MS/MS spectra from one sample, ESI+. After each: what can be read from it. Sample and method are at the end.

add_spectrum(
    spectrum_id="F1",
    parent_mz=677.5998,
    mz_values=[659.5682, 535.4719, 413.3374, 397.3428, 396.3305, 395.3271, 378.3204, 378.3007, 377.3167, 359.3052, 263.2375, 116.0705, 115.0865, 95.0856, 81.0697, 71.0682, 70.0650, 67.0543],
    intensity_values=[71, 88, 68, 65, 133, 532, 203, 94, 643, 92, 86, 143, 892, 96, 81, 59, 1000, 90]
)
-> Low-mass fragments fit 116.0705 C5H10NO2+, 115.0865 C5H11N2O+, 95.0856 C7H11+, 81.0697 C6H9+, 70.0650 C4H8N+, 67.0543 C5H7+. Commonly read as 70.0650 (proline immonium), though other structures fit. RT = 16.8 min

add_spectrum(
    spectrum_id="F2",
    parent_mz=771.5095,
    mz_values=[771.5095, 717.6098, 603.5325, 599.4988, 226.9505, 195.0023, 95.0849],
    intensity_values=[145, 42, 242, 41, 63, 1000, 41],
    ann=["C40H77NaO10P+ (precursor)", "", "", "", "", "C3H9NaO6P+", "C7H11+"]
)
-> C40H77NaO10P+; most likely C40H77O10P as [M+Na]+. No structure assigned. (p = 0.93). RT = 18.1 min

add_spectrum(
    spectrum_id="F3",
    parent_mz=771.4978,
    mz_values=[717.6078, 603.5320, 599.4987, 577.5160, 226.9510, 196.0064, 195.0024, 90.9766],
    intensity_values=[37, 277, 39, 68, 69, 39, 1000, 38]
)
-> Tentative composition C40H75NaO10P+. RT = 18.8 min

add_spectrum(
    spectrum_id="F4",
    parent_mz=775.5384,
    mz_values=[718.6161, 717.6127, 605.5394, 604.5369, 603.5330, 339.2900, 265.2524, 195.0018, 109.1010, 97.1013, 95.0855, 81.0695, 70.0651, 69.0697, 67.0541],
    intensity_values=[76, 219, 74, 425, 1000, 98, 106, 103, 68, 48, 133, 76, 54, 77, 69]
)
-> Low-mass fragments fit 109.1010 C8H13+, 95.0855 C7H11+, 81.0695 C6H9+, 70.0651 C4H8N+, 69.0697 C5H9+, 67.0541 C5H7+. RT = 18.8 min

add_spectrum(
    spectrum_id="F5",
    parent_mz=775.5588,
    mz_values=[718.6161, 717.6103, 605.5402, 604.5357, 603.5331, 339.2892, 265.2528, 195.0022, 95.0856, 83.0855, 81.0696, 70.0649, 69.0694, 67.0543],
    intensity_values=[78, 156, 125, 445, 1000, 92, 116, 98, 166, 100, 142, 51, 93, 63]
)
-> Low-mass fragments fit 95.0856 C7H11+, 83.0855 C6H11+, 81.0696 C6H9+, 70.0649 C4H8N+, 69.0694 C5H9+, 67.0543 C5H7+. RT = 19.3 min

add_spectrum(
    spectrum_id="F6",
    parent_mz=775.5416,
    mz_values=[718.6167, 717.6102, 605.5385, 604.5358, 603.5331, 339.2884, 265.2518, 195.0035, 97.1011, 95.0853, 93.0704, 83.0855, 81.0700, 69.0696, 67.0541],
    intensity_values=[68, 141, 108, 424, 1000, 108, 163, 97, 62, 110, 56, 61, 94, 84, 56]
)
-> Low-mass fragments fit 97.1011 C7H13+, 95.0853 C7H11+, 93.0704 C7H9+, 83.0855 C6H11+, 81.0700 C6H9+, 69.0696 C5H9+, 67.0541 C5H7+. RT = 19.6 min

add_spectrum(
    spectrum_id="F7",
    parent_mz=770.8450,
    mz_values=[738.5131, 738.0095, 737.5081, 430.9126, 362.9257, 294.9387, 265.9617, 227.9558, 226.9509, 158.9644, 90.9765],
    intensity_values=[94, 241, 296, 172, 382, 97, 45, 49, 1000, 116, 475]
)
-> Likely salt cluster ion: C8H15O23P2Na10+. (p = 0.74). RT = 22.7 min

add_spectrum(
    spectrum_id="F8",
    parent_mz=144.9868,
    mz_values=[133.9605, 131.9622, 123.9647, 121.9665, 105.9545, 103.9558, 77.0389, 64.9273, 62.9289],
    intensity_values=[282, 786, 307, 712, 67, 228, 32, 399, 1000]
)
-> Reads as inorganic or metal-containing ion. (p = 0.80). RT = 23.2 min

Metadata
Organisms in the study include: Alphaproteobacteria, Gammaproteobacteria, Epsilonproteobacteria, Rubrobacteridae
Instrument: maXis
This injection: extract: acetone extract of biomass; method: C18 reversed phase, positive ESI, maXis QToF; material: bacterial cells
Project: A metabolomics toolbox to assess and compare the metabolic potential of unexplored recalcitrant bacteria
